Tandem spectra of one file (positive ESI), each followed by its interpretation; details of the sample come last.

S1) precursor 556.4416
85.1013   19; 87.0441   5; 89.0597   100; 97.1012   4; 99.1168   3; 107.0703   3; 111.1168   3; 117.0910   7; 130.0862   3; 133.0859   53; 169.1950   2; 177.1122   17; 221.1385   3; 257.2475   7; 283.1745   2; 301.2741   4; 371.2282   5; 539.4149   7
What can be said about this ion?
Tentatively Octaethylene glycol monododecyl ether, CCCCCCCCCCCCOCCOCCOCCOCCOCCOCCOCCOCCO or a related isomer (C28H58O9, [M+NH4]+). (p = 0.58). Retention time: 652 s.
Candidates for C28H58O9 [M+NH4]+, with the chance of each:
Octaethylene glycol monododecyl ether, CCCCCCCCCCCCOCCOCCOCCOCCOCCOCCOCCOCCO, p=0.58
other, p=0.42
Peaks:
539.4149 = C28H59O9+ loss of NH3
371.2282 = C16H35O9+
257.2475 = C16H33O2+
177.1122 = C8H17O4+
133.0859 = C6H13O3+
117.0910 = C6H13O2+
89.0597 = C4H9O2+
87.0441 = C4H7O2+
85.1013 = C6H13+

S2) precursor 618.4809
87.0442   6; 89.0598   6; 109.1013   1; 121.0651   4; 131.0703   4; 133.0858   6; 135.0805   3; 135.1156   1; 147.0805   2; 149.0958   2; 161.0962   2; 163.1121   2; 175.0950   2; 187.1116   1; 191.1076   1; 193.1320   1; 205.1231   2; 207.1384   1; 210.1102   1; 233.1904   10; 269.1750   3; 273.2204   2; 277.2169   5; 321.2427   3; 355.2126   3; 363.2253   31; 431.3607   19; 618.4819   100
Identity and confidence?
Ion formula probably C30H68NO11+. This ion alone may not settle the call. Retention time: 651 s.

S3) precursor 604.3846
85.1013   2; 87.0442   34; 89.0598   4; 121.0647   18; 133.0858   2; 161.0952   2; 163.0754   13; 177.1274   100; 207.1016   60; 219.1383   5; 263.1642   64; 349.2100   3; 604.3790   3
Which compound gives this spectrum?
[M+NH4]+ of C34H50O8, probably Cc1cc(CCC(=O)OCCOCCOCCOC(=O)CCc2cc(C)c(O)c(C(C)(C)C)c2)cc(C(C)(C)C)c1O. Class: Benzene and substituted derivatives. (p = 0.84). Retention time: 647 s.
Candidates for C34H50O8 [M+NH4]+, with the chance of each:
Cc1cc(CCC(=O)OCCOCCOCCOC(=O)CCc2cc(C)c(O)c(C(C)(C)C)c2)cc(C(C)(C)C)c1O, p=0.84
other, p=0.16
Peaks:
604.3790 = C34H54NO8+ (precursor)
263.1642 = C16H23O3+ (*CCOC(=O)CCc1cc(C)c(O)c(C(C)(C)C)c1)
219.1383 = C14H19O2+ (*C(=O)CCc1cc(C)c(O)c(C(C)(C)C)c1)
207.1016 = C12H15O3+
177.1274 = C12H17O+ (*Cc1cc(C)c(O)c(C(C)(C)C)c1)
163.0754 = C10H11O2+
121.0647 = C8H9O+
87.0442 = C4H7O2+

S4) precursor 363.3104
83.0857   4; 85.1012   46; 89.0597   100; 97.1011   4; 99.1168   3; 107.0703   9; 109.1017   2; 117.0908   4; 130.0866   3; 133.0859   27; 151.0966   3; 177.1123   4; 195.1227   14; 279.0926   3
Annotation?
Tentatively 3,6,9,12-Tetraoxatetracosan-1-ol, CCCCCCCCCCCCOCCOCCOCCOCCO or a related isomer (C20H42O5, [M+H]+). Class: Organooxygen compounds. (p = 0.57). Retention time: 654 s.
Candidates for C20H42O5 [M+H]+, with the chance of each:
3,6,9,12-Tetraoxatetracosan-1-ol, CCCCCCCCCCCCOCCOCCOCCOCCO, p=0.30
2-[2-[2-[2-(3-methylundecoxy)ethoxy]ethoxy]ethoxy]ethanol, CCCCCCCCC(C)CCOCCOCCOCCOCCO, p=0.03
other, p=0.67
Peaks:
195.1227 = C8H19O5+
107.0703 = C4H11O3+
85.1012 = C6H13+

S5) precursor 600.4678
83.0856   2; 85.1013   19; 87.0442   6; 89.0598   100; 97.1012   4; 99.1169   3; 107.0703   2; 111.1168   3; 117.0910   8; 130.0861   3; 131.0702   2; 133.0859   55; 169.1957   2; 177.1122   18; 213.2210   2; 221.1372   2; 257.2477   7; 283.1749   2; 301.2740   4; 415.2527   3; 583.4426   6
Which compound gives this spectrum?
Tentatively CCCCCCCCCCOCC(C)OCC(C)OCCOCCOCCOCCOCCOCCOCCO or a related isomer (C30H62O10, [M+NH4]+). Class: Organooxygen compounds. (p = 0.50). Retention time: 651 s.
Candidates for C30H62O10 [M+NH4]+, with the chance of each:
CCCCCCCCCCOCC(C)OCC(C)OCCOCCOCCOCCOCCOCCOCCO, p=0.50
Polidocanol, CCCCCCCCCCCCOCCOCCOCCOCCOCCOCCOCCOCCOCCO, p=0.03
other, p=0.47
Peaks:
583.4426 = C30H63O10+ loss of NH3
301.2740 = C18H37O3+
257.2477 = C16H33O2+
177.1122 = C8H17O4+
133.0859 = C6H13O3+
117.0910 = C6H13O2+
97.1012 = C7H13+
89.0598 = C4H9O2+
87.0442 = C4H7O2+
85.1013 = C6H13+

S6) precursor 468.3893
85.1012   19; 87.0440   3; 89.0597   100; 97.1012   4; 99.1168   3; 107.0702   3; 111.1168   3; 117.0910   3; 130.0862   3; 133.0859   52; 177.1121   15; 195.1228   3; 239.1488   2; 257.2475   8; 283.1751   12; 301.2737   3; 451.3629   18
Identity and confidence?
Likely formula C24H50O7 ([M+NH4]+, ion C24H54NO7+). (p = 0.82). Retention time: 654 s.
Candidates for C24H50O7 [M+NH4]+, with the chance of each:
Hexaethylene glycol monododecyl ether, CCCCCCCCCCCCOCCOCCOCCOCCOCCOCCO, p=0.38
CCCCCCCCCCC(C)OCCOCCOCCOCCOCCOCCO (in silico), p=0.05
other, p=0.57
Peaks:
451.3629 = C24H51O7+ loss of NH3
283.1751 = C12H27O7+
257.2475 = C16H33O2+
85.1012 = C6H13+

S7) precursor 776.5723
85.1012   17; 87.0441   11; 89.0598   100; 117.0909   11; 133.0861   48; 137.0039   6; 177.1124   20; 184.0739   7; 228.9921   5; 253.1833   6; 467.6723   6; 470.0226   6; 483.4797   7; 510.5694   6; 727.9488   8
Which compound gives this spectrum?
Likely formula C38H78O14 ([M+NH4]+, ion C38H82NO14+). Class: Organooxygen compounds. (p = 0.87). Retention time: 649 s.
Candidates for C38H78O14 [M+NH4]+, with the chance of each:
CCCCCCCCCCCCOCCOCCOCCOCCOCCOCCOCCOCCOCCOCCOCCOCCOCCO, p=0.30
other, p=0.70
Peaks:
177.1124 = C8H17O4+
133.0861 = C6H13O3+
117.0909 = C6H13O2+
89.0598 = C4H9O2+
87.0441 = C4H7O2+
85.1012 = C6H13+

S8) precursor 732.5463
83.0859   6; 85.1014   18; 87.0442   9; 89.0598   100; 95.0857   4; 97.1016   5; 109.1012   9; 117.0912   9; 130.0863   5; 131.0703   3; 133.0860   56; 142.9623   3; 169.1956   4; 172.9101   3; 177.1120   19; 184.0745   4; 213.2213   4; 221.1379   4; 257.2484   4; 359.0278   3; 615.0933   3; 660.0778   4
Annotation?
Tentatively CCCCCCCCCCCCOCCOCCOCCOCCOCCOCCOCCOCCOCCOCCOCCOCCO or a related isomer (C36H74O13, [M+NH4]+). Class: Organooxygen compounds. (p = 0.53). Retention time: 650 s.
Candidates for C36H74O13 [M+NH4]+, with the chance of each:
CCCCCCCCCCCCOCCOCCOCCOCCOCCOCCOCCOCCOCCOCCOCCOCCO, p=0.53
other, p=0.47
Peaks:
221.1379 = C10H21O5+
213.2213 = C14H29O+
177.1120 = C8H17O4+
133.0860 = C6H13O3+
117.0912 = C6H13O2+
109.1012 = C8H13+
97.1016 = C7H13+
95.0857 = C7H11+
89.0598 = C4H9O2+
87.0442 = C4H7O2+
85.1014 = C6H13+
83.0859 = C6H11+

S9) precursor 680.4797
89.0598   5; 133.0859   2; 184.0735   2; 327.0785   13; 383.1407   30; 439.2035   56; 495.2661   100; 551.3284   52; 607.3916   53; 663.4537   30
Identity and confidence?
[M+NH4]+ of C42H63O4P, probably Tris(2,4-di-tert-butylphenyl)phosphate, CC(C)(C)c1ccc(OP(=O)(Oc2ccc(C(C)(C)C)cc2C(C)(C)C)Oc2ccc(C(C)(C)C)cc2C(C)(C)C)c(C(C)(C)C)c1. (p = 0.84). Retention time: 650 s.
Candidates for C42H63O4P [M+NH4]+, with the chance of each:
Tris(2,4-di-tert-butylphenyl)phosphate, CC(C)(C)c1ccc(OP(=O)(Oc2ccc(C(C)(C)C)cc2C(C)(C)C)Oc2ccc(C(C)(C)C)cc2C(C)(C)C)c(C(C)(C)C)c1, p=0.84
other, p=0.16
Peaks:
663.4537 = C42H64O4P+ loss of NH3
607.3916 = C38H56O4P+ loss of C4H11N
551.3284 = C34H48O4P+
495.2661 = C30H40O4P+
439.2035 = C26H32O4P+
383.1407 = C22H24O4P+
327.0785 = C18H16O4P+

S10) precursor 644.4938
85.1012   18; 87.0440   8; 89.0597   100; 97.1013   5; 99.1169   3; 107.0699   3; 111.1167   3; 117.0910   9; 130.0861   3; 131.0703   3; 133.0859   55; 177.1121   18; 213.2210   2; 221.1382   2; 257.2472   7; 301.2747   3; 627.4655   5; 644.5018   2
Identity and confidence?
Tentatively CCCCCCCCCCCCOCCOCCOCCOCCOCCOCCOCCOCCOCCOCCO or a related isomer (C32H66O11, [M+NH4]+). (p = 0.51). Retention time: 650 s.
Candidates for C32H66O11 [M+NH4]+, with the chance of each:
CCCCCCCCCCCCOCCOCCOCCOCCOCCOCCOCCOCCOCCOCCO, p=0.51
other, p=0.49
Peaks:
644.5018 = C32H70NO11+ (precursor)
257.2472 = C16H33O2+
177.1121 = C8H17O4+
133.0859 = C6H13O3+
117.0910 = C6H13O2+
97.1013 = C7H13+
89.0597 = C4H9O2+
87.0440 = C4H7O2+
85.1012 = C6H13+

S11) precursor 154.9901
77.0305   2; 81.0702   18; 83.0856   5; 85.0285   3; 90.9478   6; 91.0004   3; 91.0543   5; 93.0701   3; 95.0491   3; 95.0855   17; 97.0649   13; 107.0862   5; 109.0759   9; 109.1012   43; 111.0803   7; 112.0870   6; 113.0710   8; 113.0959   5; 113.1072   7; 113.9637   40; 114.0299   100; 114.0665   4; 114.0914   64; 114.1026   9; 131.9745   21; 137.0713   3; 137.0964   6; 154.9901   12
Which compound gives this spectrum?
Not annotated. Retention time: 647 s.

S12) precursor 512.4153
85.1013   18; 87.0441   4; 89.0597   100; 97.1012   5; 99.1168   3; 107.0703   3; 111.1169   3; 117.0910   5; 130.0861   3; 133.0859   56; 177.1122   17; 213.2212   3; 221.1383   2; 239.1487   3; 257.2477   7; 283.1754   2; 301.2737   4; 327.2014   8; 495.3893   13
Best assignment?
Likely Dodecylheptaglycol, CCCCCCCCCCCCOCCOCCOCCOCCOCCOCCOCCO or a close isomer (C26H54O8, [M+NH4]+). Class: Organooxygen compounds. (p = 0.70). Retention time: 653 s.
Candidates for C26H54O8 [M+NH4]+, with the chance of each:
Dodecylheptaglycol, CCCCCCCCCCCCOCCOCCOCCOCCOCCOCCOCCO, p=0.70
other, p=0.30
Peaks:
495.3893 = C26H55O8+ loss of NH3
327.2014 = C14H31O8+
257.2477 = C16H33O2+
177.1122 = C8H17O4+
133.0859 = C6H13O3+
117.0910 = C6H13O2+
97.1012 = C7H13+
89.0597 = C4H9O2+
85.1013 = C6H13+

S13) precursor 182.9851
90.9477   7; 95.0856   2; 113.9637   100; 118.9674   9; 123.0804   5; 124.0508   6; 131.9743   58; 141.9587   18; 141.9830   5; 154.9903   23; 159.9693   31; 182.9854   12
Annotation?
Reads as inorganic or metal-containing ion. (p = 0.80). Retention time: 647 s.

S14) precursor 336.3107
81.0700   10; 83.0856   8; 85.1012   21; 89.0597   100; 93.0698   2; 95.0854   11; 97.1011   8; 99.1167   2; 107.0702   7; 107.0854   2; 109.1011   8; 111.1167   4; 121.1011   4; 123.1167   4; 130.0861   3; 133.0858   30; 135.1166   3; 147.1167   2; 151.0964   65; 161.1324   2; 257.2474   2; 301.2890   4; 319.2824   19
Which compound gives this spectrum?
Likely Triethylene Glycol Monododecyl Ether, CCCCCCCCCCCCOCCOCCOCCO or a close isomer (C18H38O4, [M+NH4]+). Class: Organooxygen compounds. (p = 0.78). Retention time: 656 s.
Candidates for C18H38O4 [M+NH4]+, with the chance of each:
Triethylene Glycol Monododecyl Ether, CCCCCCCCCCCCOCCOCCOCCO, p=0.78
2-[2-[2-(3-methylundecoxy)ethoxy]ethoxy]ethanol, CCCCCCCCC(C)CCOCCOCCOCCO, p=0.03
other, p=0.19
Peaks:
151.0964 = C6H15O4+
121.1011 = C9H13+
109.1011 = C8H13+
107.0702 = C4H11O3+
97.1011 = C7H13+
95.0854 = C7H11+
85.1012 = C6H13+
83.0856 = C6H11+
81.0700 = C6H9+

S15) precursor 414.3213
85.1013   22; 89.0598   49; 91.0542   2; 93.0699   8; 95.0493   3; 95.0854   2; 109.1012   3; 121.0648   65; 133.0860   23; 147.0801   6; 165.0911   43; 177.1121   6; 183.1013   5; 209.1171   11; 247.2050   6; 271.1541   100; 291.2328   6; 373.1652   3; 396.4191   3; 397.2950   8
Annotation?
Likely formula C23H40O5 ([M+NH4]+, ion C23H44NO5+). (p = 1.00). Retention time: 645 s.
Candidates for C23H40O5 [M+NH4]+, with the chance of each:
CCCCCCC(C)(C)c1ccc(OCCOCCOCCOCCO)cc1, p=0.30
other, p=0.70
Peaks:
397.2950 = C23H41O5+ loss of NH3
271.1541 = C14H23O5+
209.1171 = C12H17O3+
183.1013 = C10H15O3+
165.0911 = C10H13O2+
147.0801 = C10H11O+
121.0648 = C8H9O+
93.0699 = C7H9+
85.1013 = C6H13+

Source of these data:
Source given for the study: environmental samples
Acquired on: Q Exactive
Material: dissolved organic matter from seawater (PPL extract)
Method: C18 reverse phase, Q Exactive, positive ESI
Extract: solid phase extraction (PPL), methanol
Dataset: Lab ETNP 2017 and 2018
